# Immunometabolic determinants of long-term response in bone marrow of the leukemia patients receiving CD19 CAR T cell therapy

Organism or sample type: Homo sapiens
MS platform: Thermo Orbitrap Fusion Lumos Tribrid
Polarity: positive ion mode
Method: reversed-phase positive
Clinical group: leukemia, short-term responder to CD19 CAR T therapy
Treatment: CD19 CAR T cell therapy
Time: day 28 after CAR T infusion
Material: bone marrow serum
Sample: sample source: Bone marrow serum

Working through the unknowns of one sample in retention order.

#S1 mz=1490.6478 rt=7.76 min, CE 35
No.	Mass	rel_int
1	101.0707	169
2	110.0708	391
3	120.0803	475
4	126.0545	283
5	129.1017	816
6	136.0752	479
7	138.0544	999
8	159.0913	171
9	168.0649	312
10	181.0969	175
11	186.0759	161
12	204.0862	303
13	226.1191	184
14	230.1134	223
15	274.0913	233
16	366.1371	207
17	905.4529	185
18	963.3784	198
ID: Small ions: 168.0649 C8H10NO3+, 159.0913 C10H11N2+, 138.0544 C7H8NO2+, 136.0752 C8H10NO+, 129.1017 C6H13N2O+, 126.0545 C6H8NO2+, 120.0803 C8H10N+, 110.0708 C5H8N3+, 101.0707 C4H9N2O+. Often a marker: 159.0913 (tryptophan immonium), 136.0752 (tyrosine immonium), 120.0803 (phenylalanine immonium); isomers are possible.

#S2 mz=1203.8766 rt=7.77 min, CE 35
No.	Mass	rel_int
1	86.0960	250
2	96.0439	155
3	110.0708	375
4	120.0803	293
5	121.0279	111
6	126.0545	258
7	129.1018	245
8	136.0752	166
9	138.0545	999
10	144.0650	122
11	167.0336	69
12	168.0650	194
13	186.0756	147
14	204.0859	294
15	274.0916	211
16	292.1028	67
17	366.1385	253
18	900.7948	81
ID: Small ions: 168.0650 C8H10NO3+, 144.0650 C6H10NO3+, 138.0545 C7H8NO2+, 136.0752 C8H10NO+, 129.1018 C6H13N2O+, 126.0545 C6H8NO2+, 120.0803 C8H10N+, 110.0708 C5H8N3+, 96.0439 C5H6NO+, 86.0960 C5H12N+. Often a marker: 136.0752 (tyrosine immonium), 120.0803 (phenylalanine immonium), 110.0708 (histidine immonium); isomers are possible.

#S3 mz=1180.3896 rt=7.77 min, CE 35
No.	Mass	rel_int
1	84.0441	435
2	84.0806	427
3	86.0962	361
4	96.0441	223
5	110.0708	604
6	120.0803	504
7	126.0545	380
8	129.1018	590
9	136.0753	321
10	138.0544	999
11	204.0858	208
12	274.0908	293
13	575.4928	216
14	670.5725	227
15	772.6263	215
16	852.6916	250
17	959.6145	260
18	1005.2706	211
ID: Small ions: 138.0544 C7H8NO2+, 136.0753 C8H10NO+, 129.1018 C6H13N2O+, 126.0545 C6H8NO2+, 120.0803 C8H10N+, 110.0708 C5H8N3+, 96.0441 C5H6NO+, 86.0962 C5H12N+, 84.0806 C5H10N+, 84.0441 C4H6NO+. Often a marker: 136.0753 (tyrosine immonium), 120.0803 (phenylalanine immonium), 110.0708 (histidine immonium); isomers are possible.

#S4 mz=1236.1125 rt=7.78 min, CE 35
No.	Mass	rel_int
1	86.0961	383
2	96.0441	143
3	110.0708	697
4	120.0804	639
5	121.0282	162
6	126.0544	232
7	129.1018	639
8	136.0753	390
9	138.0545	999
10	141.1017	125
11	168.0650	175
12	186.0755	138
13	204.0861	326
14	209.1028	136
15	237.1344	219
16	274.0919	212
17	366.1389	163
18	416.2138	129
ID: Small ions: 168.0650 C8H10NO3+, 141.1017 C7H13N2O+, 138.0545 C7H8NO2+, 136.0753 C8H10NO+, 129.1018 C6H13N2O+, 126.0544 C6H8NO2+, 120.0804 C8H10N+, 110.0708 C5H8N3+, 96.0441 C5H6NO+, 86.0961 C5H12N+. Often a marker: 136.0753 (tyrosine immonium), 120.0804 (phenylalanine immonium), 110.0708 (histidine immonium); isomers are possible.

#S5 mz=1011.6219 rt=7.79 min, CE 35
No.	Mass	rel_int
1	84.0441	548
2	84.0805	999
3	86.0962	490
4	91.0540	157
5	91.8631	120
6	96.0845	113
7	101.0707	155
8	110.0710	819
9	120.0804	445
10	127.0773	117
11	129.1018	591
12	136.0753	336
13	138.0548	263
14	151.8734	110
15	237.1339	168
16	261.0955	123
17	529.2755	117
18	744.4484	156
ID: Small ions: 138.0548 C7H8NO2+, 136.0753 C8H10NO+, 129.1018 C6H13N2O+, 120.0804 C8H10N+, 110.0710 C5H8N3+, 101.0707 C4H9N2O+, 91.0540 C7H7+, 86.0962 C5H12N+, 84.0805 C5H10N+, 84.0441 C4H6NO+. Often a marker: 136.0753 (tyrosine immonium), 120.0804 (phenylalanine immonium), 110.0710 (histidine immonium); isomers are possible.

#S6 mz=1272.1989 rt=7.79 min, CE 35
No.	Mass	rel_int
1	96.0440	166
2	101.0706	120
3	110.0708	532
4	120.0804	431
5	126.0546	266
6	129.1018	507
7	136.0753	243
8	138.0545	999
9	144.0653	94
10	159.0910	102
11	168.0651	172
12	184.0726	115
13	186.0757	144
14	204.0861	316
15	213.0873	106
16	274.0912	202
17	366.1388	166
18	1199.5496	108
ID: Small ions: 168.0651 C8H10NO3+, 159.0910 C10H11N2+, 144.0653 C6H10NO3+, 138.0545 C7H8NO2+, 136.0753 C8H10NO+, 129.1018 C6H13N2O+, 126.0546 C6H8NO2+, 120.0804 C8H10N+, 110.0708 C5H8N3+, 101.0706 C4H9N2O+, 96.0440 C5H6NO+. Often a marker: 136.0753 (tyrosine immonium), 120.0804 (phenylalanine immonium), 110.0708 (histidine immonium); isomers are possible. The spectrum may be mixed.

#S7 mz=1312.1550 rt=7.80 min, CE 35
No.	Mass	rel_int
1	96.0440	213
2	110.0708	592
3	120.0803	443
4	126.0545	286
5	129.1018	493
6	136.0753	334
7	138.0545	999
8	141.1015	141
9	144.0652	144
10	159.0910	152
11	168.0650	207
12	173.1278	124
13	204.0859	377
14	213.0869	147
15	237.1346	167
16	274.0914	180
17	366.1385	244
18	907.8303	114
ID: Small ions: 173.1278 C8H17N2O2+, 168.0650 C8H10NO3+, 159.0910 C10H11N2+, 144.0652 C6H10NO3+, 141.1015 C7H13N2O+, 138.0545 C7H8NO2+, 136.0753 C8H10NO+, 129.1018 C6H13N2O+, 126.0545 C6H8NO2+, 120.0803 C8H10N+, 110.0708 C5H8N3+, 96.0440 C5H6NO+. Often a marker: 159.0910 (tryptophan immonium), 136.0753 (tyrosine immonium), 120.0803 (phenylalanine immonium); isomers are possible.

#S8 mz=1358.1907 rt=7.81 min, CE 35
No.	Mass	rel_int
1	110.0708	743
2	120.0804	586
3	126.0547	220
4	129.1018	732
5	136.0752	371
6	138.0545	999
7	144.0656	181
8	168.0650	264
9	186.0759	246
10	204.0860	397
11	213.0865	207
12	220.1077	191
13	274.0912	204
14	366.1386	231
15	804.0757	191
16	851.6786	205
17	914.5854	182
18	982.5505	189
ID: Small ions: 168.0650 C8H10NO3+, 138.0545 C7H8NO2+, 136.0752 C8H10NO+, 129.1018 C6H13N2O+, 126.0547 C6H8NO2+, 120.0804 C8H10N+, 110.0708 C5H8N3+. Often a marker: 136.0752 (tyrosine immonium), 120.0804 (phenylalanine immonium), 110.0708 (histidine immonium); isomers are possible.

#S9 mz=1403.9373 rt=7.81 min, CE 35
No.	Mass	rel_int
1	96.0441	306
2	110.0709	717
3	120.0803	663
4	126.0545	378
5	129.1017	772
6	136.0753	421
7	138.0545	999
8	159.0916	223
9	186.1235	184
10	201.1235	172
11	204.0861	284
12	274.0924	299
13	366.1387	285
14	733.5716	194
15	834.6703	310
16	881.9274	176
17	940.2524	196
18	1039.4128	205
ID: Small ions: 159.0916 C10H11N2+, 138.0545 C7H8NO2+, 136.0753 C8H10NO+, 129.1017 C6H13N2O+, 126.0545 C6H8NO2+, 120.0803 C8H10N+, 110.0709 C5H8N3+, 96.0441 C5H6NO+. Often a marker: 159.0916 (tryptophan immonium), 136.0753 (tyrosine immonium), 120.0803 (phenylalanine immonium); isomers are possible.

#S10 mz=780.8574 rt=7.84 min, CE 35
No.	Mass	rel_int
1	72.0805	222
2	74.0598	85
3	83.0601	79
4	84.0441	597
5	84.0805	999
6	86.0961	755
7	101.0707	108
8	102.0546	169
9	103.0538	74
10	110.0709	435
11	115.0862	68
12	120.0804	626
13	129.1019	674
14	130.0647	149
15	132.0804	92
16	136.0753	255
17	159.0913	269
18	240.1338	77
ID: Small ions: 159.0913 C10H11N2+, 136.0753 C8H10NO+, 132.0804 C9H10N+, 130.0647 C9H8N+, 129.1019 C6H13N2O+, 120.0804 C8H10N+, 115.0862 C5H11N2O+, 110.0709 C5H8N3+, 103.0538 C8H7+, 102.0546 C4H8NO2+, 101.0707 C4H9N2O+, 86.0961 C5H12N+, 84.0805 C5H10N+, 84.0441 C4H6NO+, 83.0601 C4H7N2+, 74.0598 C3H8NO+, 72.0805 C4H10N+. Often a marker: 159.0913 (tryptophan immonium), 136.0753 (tyrosine immonium), 120.0804 (phenylalanine immonium); isomers are possible.

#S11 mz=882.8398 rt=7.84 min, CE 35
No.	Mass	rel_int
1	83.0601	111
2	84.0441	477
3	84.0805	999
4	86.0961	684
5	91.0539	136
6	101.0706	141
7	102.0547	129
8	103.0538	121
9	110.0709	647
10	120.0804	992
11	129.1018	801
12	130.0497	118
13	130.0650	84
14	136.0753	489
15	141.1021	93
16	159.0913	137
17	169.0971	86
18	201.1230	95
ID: Small ions: 169.0971 C8H13N2O2+, 159.0913 C10H11N2+, 141.1021 C7H13N2O+, 136.0753 C8H10NO+, 130.0650 C9H8N+, 130.0497 C5H8NO3+, 129.1018 C6H13N2O+, 120.0804 C8H10N+, 110.0709 C5H8N3+, 103.0538 C8H7+, 102.0547 C4H8NO2+, 101.0706 C4H9N2O+, 91.0539 C7H7+, 86.0961 C5H12N+, 84.0805 C5H10N+, 84.0441 C4H6NO+, 83.0601 C4H7N2+. Often a marker: 136.0753 (tyrosine immonium), 120.0804 (phenylalanine immonium), 110.0709 (histidine immonium); isomers are possible.

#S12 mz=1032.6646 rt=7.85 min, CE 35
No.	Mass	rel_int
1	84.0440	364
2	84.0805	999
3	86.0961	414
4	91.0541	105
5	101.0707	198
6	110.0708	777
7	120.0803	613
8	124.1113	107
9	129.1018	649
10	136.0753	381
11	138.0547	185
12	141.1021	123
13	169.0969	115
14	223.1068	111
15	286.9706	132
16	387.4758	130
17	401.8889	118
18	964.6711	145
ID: Small ions: 169.0969 C8H13N2O2+, 141.1021 C7H13N2O+, 138.0547 C7H8NO2+, 136.0753 C8H10NO+, 129.1018 C6H13N2O+, 124.1113 C8H14N+, 120.0803 C8H10N+, 110.0708 C5H8N3+, 101.0707 C4H9N2O+, 91.0541 C7H7+, 86.0961 C5H12N+, 84.0805 C5H10N+, 84.0440 C4H6NO+. Often a marker: 136.0753 (tyrosine immonium), 120.0803 (phenylalanine immonium), 110.0708 (histidine immonium); isomers are possible.

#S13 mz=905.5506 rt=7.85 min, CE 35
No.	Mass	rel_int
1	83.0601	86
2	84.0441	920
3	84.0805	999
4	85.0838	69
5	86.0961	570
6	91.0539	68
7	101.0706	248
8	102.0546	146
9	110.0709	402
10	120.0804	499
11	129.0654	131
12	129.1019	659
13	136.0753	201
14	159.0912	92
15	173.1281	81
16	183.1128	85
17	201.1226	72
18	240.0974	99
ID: Small ions: 173.1281 C8H17N2O2+, 159.0912 C10H11N2+, 136.0753 C8H10NO+, 129.1019 C6H13N2O+, 129.0654 C5H9N2O2+, 120.0804 C8H10N+, 110.0709 C5H8N3+, 102.0546 C4H8NO2+, 101.0706 C4H9N2O+, 91.0539 C7H7+, 86.0961 C5H12N+, 84.0805 C5H10N+, 84.0441 C4H6NO+, 83.0601 C4H7N2+. Often a marker: 136.0753 (tyrosine immonium), 120.0804 (phenylalanine immonium), 110.0709 (histidine immonium); isomers are possible.

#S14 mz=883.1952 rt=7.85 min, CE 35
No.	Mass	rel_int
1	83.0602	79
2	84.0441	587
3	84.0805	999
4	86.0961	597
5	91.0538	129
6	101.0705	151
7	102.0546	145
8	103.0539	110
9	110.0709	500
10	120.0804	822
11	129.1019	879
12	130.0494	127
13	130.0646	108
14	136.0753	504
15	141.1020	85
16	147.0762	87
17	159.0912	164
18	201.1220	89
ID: Small ions: 159.0912 C10H11N2+, 147.0762 C5H11N2O3+, 141.1020 C7H13N2O+, 136.0753 C8H10NO+, 130.0646 C9H8N+, 130.0494 C5H8NO3+, 129.1019 C6H13N2O+, 120.0804 C8H10N+, 110.0709 C5H8N3+, 103.0539 C8H7+, 102.0546 C4H8NO2+, 101.0705 C4H9N2O+, 91.0538 C7H7+, 86.0961 C5H12N+, 84.0805 C5H10N+, 84.0441 C4H6NO+, 83.0602 C4H7N2+. Often a marker: 159.0912 (tryptophan immonium), 136.0753 (tyrosine immonium), 120.0804 (phenylalanine immonium); isomers are possible.

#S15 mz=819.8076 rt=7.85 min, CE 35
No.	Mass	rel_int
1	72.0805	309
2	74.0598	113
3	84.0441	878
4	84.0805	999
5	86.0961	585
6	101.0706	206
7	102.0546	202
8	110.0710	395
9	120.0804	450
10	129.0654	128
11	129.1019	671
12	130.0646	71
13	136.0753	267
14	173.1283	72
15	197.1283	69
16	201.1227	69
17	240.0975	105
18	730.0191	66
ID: Small ions: 173.1283 C8H17N2O2+, 136.0753 C8H10NO+, 130.0646 C9H8N+, 129.1019 C6H13N2O+, 129.0654 C5H9N2O2+, 120.0804 C8H10N+, 110.0710 C5H8N3+, 102.0546 C4H8NO2+, 101.0706 C4H9N2O+, 86.0961 C5H12N+, 84.0805 C5H10N+, 84.0441 C4H6NO+, 74.0598 C3H8NO+, 72.0805 C4H10N+. Often a marker: 136.0753 (tyrosine immonium), 120.0804 (phenylalanine immonium), 110.0710 (histidine immonium); isomers are possible.

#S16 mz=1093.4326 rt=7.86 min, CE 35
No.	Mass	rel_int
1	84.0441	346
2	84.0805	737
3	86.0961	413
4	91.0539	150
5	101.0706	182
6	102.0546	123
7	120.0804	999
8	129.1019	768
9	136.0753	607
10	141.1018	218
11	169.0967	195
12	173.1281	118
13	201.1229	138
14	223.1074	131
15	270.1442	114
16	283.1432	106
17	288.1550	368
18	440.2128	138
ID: Small ions: 173.1281 C8H17N2O2+, 169.0967 C8H13N2O2+, 141.1018 C7H13N2O+, 136.0753 C8H10NO+, 129.1019 C6H13N2O+, 120.0804 C8H10N+, 102.0546 C4H8NO2+, 101.0706 C4H9N2O+, 91.0539 C7H7+, 86.0961 C5H12N+, 84.0805 C5H10N+, 84.0441 C4H6NO+. Often a marker: 136.0753 (tyrosine immonium), 120.0804 (phenylalanine immonium), 91.0539 (benzyl or tropylium); isomers are possible. The spectrum may be mixed.

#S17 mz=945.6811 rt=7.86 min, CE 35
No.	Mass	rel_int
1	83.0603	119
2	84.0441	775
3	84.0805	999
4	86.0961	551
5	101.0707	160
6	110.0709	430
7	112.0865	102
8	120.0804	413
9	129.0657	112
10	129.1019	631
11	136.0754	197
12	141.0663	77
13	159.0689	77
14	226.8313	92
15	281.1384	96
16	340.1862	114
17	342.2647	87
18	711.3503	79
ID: Small ions: 136.0754 C8H10NO+, 129.1019 C6H13N2O+, 129.0657 C5H9N2O2+, 120.0804 C8H10N+, 112.0865 C5H10N3+, 110.0709 C5H8N3+, 101.0707 C4H9N2O+, 86.0961 C5H12N+, 84.0805 C5H10N+, 84.0441 C4H6NO+, 83.0603 C4H7N2+. Often a marker: 136.0754 (tyrosine immonium), 120.0804 (phenylalanine immonium), 110.0709 (histidine immonium); isomers are possible.

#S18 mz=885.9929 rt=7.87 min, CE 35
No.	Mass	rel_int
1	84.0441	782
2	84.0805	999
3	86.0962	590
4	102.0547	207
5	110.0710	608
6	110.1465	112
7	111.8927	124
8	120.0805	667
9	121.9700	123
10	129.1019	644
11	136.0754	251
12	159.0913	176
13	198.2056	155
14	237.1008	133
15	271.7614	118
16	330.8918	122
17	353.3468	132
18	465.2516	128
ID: Small ions: 159.0913 C10H11N2+, 136.0754 C8H10NO+, 129.1019 C6H13N2O+, 120.0805 C8H10N+, 110.0710 C5H8N3+, 102.0547 C4H8NO2+, 86.0962 C5H12N+, 84.0805 C5H10N+, 84.0441 C4H6NO+. Often a marker: 159.0913 (tryptophan immonium), 136.0754 (tyrosine immonium), 120.0805 (phenylalanine immonium); isomers are possible.

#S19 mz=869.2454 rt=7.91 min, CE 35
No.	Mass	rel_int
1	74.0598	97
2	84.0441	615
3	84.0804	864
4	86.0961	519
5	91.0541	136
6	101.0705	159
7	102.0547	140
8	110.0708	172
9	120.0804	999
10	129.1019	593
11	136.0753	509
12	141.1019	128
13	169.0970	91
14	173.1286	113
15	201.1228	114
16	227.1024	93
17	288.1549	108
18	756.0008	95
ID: Small ions: 169.0970 C8H13N2O2+, 141.1019 C7H13N2O+, 136.0753 C8H10NO+, 129.1019 C6H13N2O+, 120.0804 C8H10N+, 110.0708 C5H8N3+, 102.0547 C4H8NO2+, 101.0705 C4H9N2O+, 91.0541 C7H7+, 86.0961 C5H12N+, 84.0804 C5H10N+, 84.0441 C4H6NO+, 74.0598 C3H8NO+. Often a marker: 136.0753 (tyrosine immonium), 120.0804 (phenylalanine immonium), 110.0708 (histidine immonium); isomers are possible. The spectrum may be mixed.

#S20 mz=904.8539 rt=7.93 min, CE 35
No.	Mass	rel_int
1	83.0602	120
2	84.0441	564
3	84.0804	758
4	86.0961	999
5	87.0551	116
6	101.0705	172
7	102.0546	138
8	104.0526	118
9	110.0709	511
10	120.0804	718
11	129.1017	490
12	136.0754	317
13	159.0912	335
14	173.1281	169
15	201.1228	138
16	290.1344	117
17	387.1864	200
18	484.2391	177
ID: Small ions: 173.1281 C8H17N2O2+, 159.0912 C10H11N2+, 136.0754 C8H10NO+, 129.1017 C6H13N2O+, 120.0804 C8H10N+, 110.0709 C5H8N3+, 102.0546 C4H8NO2+, 101.0705 C4H9N2O+, 87.0551 C3H7N2O+, 86.0961 C5H12N+, 84.0804 C5H10N+, 84.0441 C4H6NO+, 83.0602 C4H7N2+. Often a marker: 159.0912 (tryptophan immonium), 136.0754 (tyrosine immonium), 120.0804 (phenylalanine immonium); isomers are possible. The spectrum may be mixed.

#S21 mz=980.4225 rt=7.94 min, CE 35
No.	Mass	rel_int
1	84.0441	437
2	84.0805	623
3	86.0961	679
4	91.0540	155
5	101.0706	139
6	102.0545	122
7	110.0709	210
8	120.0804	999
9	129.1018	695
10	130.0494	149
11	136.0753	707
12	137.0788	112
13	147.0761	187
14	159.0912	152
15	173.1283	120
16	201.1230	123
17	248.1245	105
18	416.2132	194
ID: Small ions: 173.1283 C8H17N2O2+, 159.0912 C10H11N2+, 147.0761 C5H11N2O3+, 136.0753 C8H10NO+, 130.0494 C5H8NO3+, 129.1018 C6H13N2O+, 120.0804 C8H10N+, 110.0709 C5H8N3+, 102.0545 C4H8NO2+, 101.0706 C4H9N2O+, 91.0540 C7H7+, 86.0961 C5H12N+, 84.0805 C5H10N+, 84.0441 C4H6NO+. Often a marker: 159.0912 (tryptophan immonium), 136.0753 (tyrosine immonium), 120.0804 (phenylalanine immonium); isomers are possible. The spectrum may be mixed.

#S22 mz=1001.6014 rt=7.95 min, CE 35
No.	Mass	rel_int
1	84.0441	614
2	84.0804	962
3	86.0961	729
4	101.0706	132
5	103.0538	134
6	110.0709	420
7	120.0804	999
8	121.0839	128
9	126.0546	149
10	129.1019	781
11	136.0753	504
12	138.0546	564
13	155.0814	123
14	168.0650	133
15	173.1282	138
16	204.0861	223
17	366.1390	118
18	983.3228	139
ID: Small ions: 173.1282 C8H17N2O2+, 168.0650 C8H10NO3+, 155.0814 C7H11N2O2+, 138.0546 C7H8NO2+, 136.0753 C8H10NO+, 129.1019 C6H13N2O+, 126.0546 C6H8NO2+, 120.0804 C8H10N+, 110.0709 C5H8N3+, 103.0538 C8H7+, 101.0706 C4H9N2O+, 86.0961 C5H12N+, 84.0804 C5H10N+, 84.0441 C4H6NO+. Often a marker: 136.0753 (tyrosine immonium), 120.0804 (phenylalanine immonium), 110.0709 (histidine immonium); isomers are possible.

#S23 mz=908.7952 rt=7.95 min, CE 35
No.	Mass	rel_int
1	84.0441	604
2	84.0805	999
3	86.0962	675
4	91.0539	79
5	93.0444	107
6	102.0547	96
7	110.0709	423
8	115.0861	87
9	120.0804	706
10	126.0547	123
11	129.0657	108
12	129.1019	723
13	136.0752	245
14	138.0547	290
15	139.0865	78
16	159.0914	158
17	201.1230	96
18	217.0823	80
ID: Small ions: 159.0914 C10H11N2+, 139.0865 C7H11N2O+, 138.0547 C7H8NO2+, 136.0752 C8H10NO+, 129.1019 C6H13N2O+, 129.0657 C5H9N2O2+, 126.0547 C6H8NO2+, 120.0804 C8H10N+, 115.0861 C5H11N2O+, 110.0709 C5H8N3+, 102.0547 C4H8NO2+, 93.0444 C5H5N2+, 91.0539 C7H7+, 86.0962 C5H12N+, 84.0805 C5H10N+, 84.0441 C4H6NO+. Often a marker: 159.0914 (tryptophan immonium), 136.0752 (tyrosine immonium), 120.0804 (phenylalanine immonium); isomers are possible.

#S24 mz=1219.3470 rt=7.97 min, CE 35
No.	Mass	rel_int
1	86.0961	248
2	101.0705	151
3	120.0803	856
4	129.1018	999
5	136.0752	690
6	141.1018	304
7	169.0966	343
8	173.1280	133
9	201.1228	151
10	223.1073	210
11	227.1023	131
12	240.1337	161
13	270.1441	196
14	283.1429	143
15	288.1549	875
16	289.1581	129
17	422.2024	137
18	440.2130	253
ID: Small ions: 173.1280 C8H17N2O2+, 169.0966 C8H13N2O2+, 141.1018 C7H13N2O+, 136.0752 C8H10NO+, 129.1018 C6H13N2O+, 120.0803 C8H10N+, 101.0705 C4H9N2O+, 86.0961 C5H12N+. Often a marker: 136.0752 (tyrosine immonium), 120.0803 (phenylalanine immonium), 86.0961 (leucine or isoleucine immonium); isomers are possible. The spectrum may be mixed.

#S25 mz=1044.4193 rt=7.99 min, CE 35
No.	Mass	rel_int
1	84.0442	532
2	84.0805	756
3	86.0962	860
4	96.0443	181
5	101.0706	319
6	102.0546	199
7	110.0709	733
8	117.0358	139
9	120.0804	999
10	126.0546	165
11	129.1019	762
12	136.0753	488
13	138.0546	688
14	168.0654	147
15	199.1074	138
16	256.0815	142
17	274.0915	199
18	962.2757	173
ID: Small ions: 168.0654 C8H10NO3+, 138.0546 C7H8NO2+, 136.0753 C8H10NO+, 129.1019 C6H13N2O+, 126.0546 C6H8NO2+, 120.0804 C8H10N+, 110.0709 C5H8N3+, 102.0546 C4H8NO2+, 101.0706 C4H9N2O+, 96.0443 C5H6NO+, 86.0962 C5H12N+, 84.0805 C5H10N+, 84.0442 C4H6NO+. Often a marker: 136.0753 (tyrosine immonium), 120.0804 (phenylalanine immonium), 110.0709 (histidine immonium); isomers are possible.
